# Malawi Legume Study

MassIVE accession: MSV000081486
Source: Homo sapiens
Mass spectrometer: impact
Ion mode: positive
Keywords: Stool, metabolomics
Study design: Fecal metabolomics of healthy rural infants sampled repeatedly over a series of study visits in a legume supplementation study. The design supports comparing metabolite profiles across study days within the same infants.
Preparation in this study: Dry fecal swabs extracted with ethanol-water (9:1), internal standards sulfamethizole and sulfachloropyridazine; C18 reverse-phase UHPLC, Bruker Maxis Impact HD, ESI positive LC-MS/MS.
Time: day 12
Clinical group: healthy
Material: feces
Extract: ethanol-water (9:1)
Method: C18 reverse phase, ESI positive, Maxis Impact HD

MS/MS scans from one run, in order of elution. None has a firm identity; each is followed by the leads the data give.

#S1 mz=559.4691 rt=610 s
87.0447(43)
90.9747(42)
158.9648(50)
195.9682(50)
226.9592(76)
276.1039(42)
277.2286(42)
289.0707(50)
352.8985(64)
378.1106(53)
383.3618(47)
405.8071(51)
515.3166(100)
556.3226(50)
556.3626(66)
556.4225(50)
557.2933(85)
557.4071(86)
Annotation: Best ion formula, uncertain: C36H63O4+. A better scan would help confirm this.

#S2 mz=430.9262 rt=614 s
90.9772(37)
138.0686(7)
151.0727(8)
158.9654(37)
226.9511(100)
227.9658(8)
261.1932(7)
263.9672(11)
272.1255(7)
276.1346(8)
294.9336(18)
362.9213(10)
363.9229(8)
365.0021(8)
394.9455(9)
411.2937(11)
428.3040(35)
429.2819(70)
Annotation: Likely inorganic or metal-containing ion. A better scan would help confirm this. Estimated probability 0.63.

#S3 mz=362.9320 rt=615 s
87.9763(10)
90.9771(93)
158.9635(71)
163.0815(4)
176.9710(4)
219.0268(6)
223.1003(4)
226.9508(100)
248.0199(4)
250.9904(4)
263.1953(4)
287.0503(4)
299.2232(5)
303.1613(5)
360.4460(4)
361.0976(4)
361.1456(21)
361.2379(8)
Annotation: Likely inorganic or metal-containing ion. Estimated probability 0.80.

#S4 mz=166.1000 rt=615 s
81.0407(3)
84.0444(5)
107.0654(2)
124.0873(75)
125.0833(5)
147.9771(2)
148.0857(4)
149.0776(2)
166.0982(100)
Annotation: C8H12N3O+; most likely C8H11N3O as [M+H]+. No structure assigned. Estimated probability 0.84.
Ranked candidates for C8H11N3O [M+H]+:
  N-(2,4-diaminophenyl)acetamide, CC(=O)Nc1ccc(N)cc1N 6%
  CC(=O)Nc1ccc(C)c(N)n1 (in silico) 5%
  CC(=O)Nc1nc(N)ccc1C (in silico) 4%
  CC(=O)Nc1cc(C)cc(N)n1 (in silico) 4%
  not listed 81%
Assigned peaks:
  m/z 166.0982 precursor
  m/z 148.0857 C8H10N3+ (loss of H2O)
  m/z 124.0873 C6H10N3+ (loss of C2H2O)
  m/z 84.0444 C4H6NO+ (loss of C4H6N2)

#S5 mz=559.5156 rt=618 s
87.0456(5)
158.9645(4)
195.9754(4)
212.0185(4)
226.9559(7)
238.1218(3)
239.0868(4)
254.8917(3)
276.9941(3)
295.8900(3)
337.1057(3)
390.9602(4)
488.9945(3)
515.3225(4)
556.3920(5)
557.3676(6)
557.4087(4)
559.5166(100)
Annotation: Best ion formula, uncertain: C34H68N2NaO2+. Another ion of the same compound would help confirm this.

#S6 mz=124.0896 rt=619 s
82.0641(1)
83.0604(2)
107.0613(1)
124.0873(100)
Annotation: Best ion formula, uncertain: C6H10N3+. Estimated probability 0.86.
Assigned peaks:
  m/z 124.0873 precursor
  m/z 107.0613 C6H7N2+ (loss of NH3)
  m/z 83.0604 C4H7N2+ (loss of C2H3N)
  m/z 82.0641 C5H8N+ (loss of CH2N2)

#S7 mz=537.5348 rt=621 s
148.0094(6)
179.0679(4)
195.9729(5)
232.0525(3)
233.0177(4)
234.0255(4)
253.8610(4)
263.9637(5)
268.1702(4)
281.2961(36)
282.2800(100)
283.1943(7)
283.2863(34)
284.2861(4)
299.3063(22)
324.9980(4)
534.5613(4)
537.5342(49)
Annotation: Tentatively N-[2-(hexadecanoylamino)ethyl]hexadecanamide, CCCCCCCCCCCCCCCC(=O)NCCNC(=O)CCCCCCCCCCCCCCC or a related isomer (C34H68N2O2, [M+H]+). Estimated probability 0.63.
Ranked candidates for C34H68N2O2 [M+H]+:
  N-[2-(hexadecanoylamino)ethyl]hexadecanamide, CCCCCCCCCCCCCCCC(=O)NCCNC(=O)CCCCCCCCCCCCCCC 63%
  not listed 37%
Assigned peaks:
  m/z 537.5342 precursor
  m/z 299.3063 C18H39N2O+
  m/z 282.2800 C18H36NO+
  m/z 281.2961 C18H37N2+

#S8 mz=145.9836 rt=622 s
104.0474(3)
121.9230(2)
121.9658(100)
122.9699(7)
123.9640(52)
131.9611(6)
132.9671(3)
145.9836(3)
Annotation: Likely inorganic or metal-containing ion. Estimated probability 0.80.

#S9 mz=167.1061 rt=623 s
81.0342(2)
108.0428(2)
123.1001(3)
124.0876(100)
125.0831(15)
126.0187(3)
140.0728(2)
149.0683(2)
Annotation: Best ion formula, uncertain: C10H15O2+. A better scan would help confirm this. Estimated probability 0.58.
Ranked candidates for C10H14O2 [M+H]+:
  2-methoxy-4-propylphenol, CCCc1ccc(O)c(OC)c1 12%
  1-(2-methoxy-1-methylcyclohexa-2,5-dien-1-yl)ethanone, COC1=CCC=CC1(C)C(C)=O 3%
  not listed 85%

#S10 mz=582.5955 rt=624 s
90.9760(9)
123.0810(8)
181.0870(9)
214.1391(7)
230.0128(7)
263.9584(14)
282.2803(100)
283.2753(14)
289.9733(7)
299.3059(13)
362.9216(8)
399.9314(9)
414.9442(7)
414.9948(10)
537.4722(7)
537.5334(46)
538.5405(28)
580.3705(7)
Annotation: Tentatively N-[2-(hexadecanoylamino)ethyl]octadecanamide, CCCCCCCCCCCCCCCCCC(=O)NCCNC(=O)CCCCCCCCCCCCCCC or a related isomer (C36H72N2O2, [M+NH4]+). A better scan would help confirm this. Estimated probability 0.69.
Ranked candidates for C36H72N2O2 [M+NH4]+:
  N-[2-(hexadecanoylamino)ethyl]octadecanamide, CCCCCCCCCCCCCCCCCC(=O)NCCNC(=O)CCCCCCCCCCCCCCC 69%
  not listed 31%
Assigned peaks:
  m/z 537.5334 C34H69N2O2+ (loss of C2H7N)
  m/z 299.3059 C18H39N2O+
  m/z 283.2753 C17H35N2O+
  m/z 282.2803 C18H36NO+
  m/z 123.0810 C8H11O+

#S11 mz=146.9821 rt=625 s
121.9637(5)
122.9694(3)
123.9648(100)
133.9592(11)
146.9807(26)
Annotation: Likely inorganic or metal-containing ion. Estimated probability 0.80.

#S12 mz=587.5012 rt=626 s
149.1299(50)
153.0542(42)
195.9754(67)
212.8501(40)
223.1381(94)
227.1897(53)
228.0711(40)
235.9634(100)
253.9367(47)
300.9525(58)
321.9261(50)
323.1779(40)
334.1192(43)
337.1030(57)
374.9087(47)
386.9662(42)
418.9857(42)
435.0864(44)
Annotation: Best ion formula, uncertain: C36H68NaO4+. Another ion of the same compound would help confirm this.

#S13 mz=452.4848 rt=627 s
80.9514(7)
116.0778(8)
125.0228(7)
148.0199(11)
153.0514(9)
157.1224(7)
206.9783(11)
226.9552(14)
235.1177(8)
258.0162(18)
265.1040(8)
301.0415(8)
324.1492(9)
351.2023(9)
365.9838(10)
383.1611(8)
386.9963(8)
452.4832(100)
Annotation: Best ion formula, uncertain: C30H62NO+. A better scan would help confirm this.

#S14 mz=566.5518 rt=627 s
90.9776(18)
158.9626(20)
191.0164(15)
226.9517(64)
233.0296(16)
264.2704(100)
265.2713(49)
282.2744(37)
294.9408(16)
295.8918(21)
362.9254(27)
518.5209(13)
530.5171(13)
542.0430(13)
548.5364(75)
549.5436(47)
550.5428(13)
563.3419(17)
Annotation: The ion is C36H72NO3+. A better scan would help confirm this. Some main peaks are unassigned, so the spectrum may be mixed.

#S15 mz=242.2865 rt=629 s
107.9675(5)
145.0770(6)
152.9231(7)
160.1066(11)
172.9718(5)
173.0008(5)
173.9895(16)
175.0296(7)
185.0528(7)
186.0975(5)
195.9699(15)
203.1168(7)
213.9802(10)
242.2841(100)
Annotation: Best ion formula, uncertain: C16H36N+. A better scan would help confirm this.

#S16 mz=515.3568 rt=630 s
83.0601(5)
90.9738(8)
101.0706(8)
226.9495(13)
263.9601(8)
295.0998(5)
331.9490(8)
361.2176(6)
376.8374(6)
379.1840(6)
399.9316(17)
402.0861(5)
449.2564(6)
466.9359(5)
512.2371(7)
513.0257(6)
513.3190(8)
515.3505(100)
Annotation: By mass alone: 101.0706 C4H9N2O+, 83.0601 C4H7N2+.
